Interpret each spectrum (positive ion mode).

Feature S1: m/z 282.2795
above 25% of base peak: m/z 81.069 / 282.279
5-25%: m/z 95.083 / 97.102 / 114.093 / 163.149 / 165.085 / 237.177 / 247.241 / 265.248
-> Ion C18H36NO+, likely [M+H]+ of C18H35NO; structure open. Retention 786 s.

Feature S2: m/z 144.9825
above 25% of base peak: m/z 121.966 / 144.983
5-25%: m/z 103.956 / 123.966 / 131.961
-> Likely iron adduct ion: FeC3H7NO2+. A better scan would help confirm this. Retention 786 s.

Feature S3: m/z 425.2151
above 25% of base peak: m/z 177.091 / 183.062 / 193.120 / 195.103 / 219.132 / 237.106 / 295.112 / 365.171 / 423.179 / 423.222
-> No formula scored well. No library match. Retention 787 s.

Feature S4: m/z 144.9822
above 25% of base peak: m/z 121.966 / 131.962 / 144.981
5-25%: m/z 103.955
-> Likely iron adduct ion: FeC3H7NO2+. A better scan would help confirm this. Retention 787 s.

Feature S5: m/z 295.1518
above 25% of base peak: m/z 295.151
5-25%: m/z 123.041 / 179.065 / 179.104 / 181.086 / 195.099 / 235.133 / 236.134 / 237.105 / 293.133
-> Tentative composition C14H24NaO5+. Retention 788 s.

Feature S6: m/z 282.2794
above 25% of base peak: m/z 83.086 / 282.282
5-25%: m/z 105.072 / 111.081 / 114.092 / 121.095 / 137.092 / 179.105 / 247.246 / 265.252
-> Neutral losses: NH3 to 265.252. By mass alone: 114.092 C6H12NO+. No formula scored well. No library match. Retention 788 s.

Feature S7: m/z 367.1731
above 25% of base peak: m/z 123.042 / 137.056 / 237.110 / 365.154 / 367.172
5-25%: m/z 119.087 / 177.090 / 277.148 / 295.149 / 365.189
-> Tentative composition C17H28NaO7+. The call may need more than this one scan. Retention 788 s.

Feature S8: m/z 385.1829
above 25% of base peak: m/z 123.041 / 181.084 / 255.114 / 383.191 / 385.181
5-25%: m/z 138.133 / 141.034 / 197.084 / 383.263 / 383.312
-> No formula scored well. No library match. Retention 788 s.

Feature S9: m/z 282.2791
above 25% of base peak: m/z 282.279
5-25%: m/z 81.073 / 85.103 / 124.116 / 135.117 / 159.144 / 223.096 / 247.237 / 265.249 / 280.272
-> Ion formula C18H36NO+; adduct and structure open. Retention 789 s.

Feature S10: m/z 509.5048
above 25% of base peak: m/z 254.247 [C16H32NO+] / 282.280 [C18H36NO+] / 509.505 [C32H65N2O2+ (precursor)]
5-25%: m/z 253.264 [C16H33N2+] / 255.252 / 271.277 / 281.302 / 283.279 / 299.307 [C18H39N2O+] / 507.307
-> Ion C32H65N2O2+, likely [M+H]+ of C32H64N2O2; structure open. A better scan would help confirm this. Retention 790 s.

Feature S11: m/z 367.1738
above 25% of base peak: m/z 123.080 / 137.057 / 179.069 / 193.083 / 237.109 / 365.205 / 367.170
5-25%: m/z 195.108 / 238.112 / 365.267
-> No formula scored well. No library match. Retention 790 s.

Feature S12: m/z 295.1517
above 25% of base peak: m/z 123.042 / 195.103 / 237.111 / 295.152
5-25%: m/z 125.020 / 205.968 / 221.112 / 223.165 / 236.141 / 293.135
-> Tentative composition C14H24NaO5+. A better scan would help confirm this. Retention 790 s.

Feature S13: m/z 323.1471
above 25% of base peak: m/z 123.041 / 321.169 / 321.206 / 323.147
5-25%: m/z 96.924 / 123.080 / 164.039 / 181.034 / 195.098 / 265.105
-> No formula scored well. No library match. Retention 791 s.

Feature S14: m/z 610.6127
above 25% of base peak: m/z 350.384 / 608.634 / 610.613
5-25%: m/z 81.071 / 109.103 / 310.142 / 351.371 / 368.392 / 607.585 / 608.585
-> By mass alone: 81.071 C6H9+. No formula scored well. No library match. Retention 793 s.

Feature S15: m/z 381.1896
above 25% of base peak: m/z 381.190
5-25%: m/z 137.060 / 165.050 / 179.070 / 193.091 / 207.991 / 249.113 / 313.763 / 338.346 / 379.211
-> Tentative composition C20H29O7+. A better scan would help confirm this. Retention 793 s.

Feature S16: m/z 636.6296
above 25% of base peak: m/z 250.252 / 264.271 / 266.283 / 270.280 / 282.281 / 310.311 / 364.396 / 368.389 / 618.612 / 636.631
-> Tentative composition C41H82NO3+. Retention 794 s.

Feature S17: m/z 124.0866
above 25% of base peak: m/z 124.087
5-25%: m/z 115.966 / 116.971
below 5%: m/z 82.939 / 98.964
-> Ion formula C6H10N3+; adduct and structure open. A better scan would help confirm this. Retention 794 s.

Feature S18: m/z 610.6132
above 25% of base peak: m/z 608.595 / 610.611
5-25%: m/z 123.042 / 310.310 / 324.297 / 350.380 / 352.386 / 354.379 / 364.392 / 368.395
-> Tentative composition C39H80NO3+. Retention 794 s.

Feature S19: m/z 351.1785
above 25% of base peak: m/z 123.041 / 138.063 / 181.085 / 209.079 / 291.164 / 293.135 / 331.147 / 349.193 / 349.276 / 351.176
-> Tentative composition C17H28NaO6+. A better scan would help confirm this. Retention 794 s.

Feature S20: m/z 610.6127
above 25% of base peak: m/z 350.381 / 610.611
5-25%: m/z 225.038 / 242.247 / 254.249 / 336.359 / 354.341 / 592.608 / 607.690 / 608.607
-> Tentative composition C39H80NO3+. Retention 795 s.

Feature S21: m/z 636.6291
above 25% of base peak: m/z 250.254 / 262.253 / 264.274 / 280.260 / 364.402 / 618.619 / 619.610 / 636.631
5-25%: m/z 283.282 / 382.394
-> Tentative composition C41H82NO3+. Retention 795 s.

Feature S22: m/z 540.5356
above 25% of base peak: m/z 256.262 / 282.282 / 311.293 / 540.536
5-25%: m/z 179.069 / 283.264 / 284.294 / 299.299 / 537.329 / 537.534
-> Tentative composition C34H70NO3+. Retention 796 s.

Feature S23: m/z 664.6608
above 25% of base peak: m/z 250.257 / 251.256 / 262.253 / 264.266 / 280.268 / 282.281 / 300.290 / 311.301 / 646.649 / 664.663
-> Tentative composition C43H86NO3+. Retention 797 s.

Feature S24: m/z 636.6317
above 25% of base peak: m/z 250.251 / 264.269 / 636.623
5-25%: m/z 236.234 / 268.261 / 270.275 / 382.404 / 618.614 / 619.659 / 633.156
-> No formula scored well. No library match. Retention 797 s.

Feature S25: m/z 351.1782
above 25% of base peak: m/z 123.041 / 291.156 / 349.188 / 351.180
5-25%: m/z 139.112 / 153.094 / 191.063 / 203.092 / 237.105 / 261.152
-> Tentative composition C17H28NaO6+. A better scan would help confirm this. Retention 798 s.

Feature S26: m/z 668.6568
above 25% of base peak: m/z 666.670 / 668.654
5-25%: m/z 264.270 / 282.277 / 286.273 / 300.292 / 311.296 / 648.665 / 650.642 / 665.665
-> Tentative composition C42H86NO4+. Retention 798 s.

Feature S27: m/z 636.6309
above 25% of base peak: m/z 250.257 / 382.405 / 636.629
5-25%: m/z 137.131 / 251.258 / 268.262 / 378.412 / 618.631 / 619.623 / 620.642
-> Tentatively the lipid Cer 41:1;O2 (C41H81NO3, [M+H]+). Retention 798 s.

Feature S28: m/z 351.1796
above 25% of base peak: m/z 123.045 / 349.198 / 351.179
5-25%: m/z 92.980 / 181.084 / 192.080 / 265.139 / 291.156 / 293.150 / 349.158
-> Tentative composition C17H28NaO6+. A better scan would help confirm this. Retention 799 s.

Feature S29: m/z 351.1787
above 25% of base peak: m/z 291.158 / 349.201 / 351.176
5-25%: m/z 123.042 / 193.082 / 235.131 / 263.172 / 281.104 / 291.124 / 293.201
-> Tentative composition C17H28NaO6+. A better scan would help confirm this. Retention 800 s.

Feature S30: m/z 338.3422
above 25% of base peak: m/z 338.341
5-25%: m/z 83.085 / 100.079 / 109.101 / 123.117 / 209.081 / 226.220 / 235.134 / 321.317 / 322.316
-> Ion formula C22H44NO+; adduct and structure open. Retention 800 s.

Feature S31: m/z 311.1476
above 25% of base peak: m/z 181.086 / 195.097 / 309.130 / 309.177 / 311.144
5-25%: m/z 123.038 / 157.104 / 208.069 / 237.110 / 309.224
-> Tentative composition C14H24NaO6+. A better scan would help confirm this. Some main peaks are unassigned, so the spectrum may be mixed. Retention 801 s.

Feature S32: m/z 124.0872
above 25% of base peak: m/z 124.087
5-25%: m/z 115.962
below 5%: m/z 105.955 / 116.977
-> Ion formula C6H10N3+; adduct and structure open. A better scan would help confirm this. Retention 801 s.

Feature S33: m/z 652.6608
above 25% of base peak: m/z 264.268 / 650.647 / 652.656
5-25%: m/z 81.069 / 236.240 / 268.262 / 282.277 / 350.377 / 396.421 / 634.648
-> Tentative composition C42H86NO3+. Retention 802 s.

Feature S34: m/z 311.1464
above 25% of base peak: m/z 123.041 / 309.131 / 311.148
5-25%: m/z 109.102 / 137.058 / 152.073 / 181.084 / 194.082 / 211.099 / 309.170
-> Tentative composition C14H24NaO6+. A better scan would help confirm this. Retention 803 s.

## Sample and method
Mass spectrometer: maXis 4G
Run type: blank
Method: maXis 4G LC-MS
Title: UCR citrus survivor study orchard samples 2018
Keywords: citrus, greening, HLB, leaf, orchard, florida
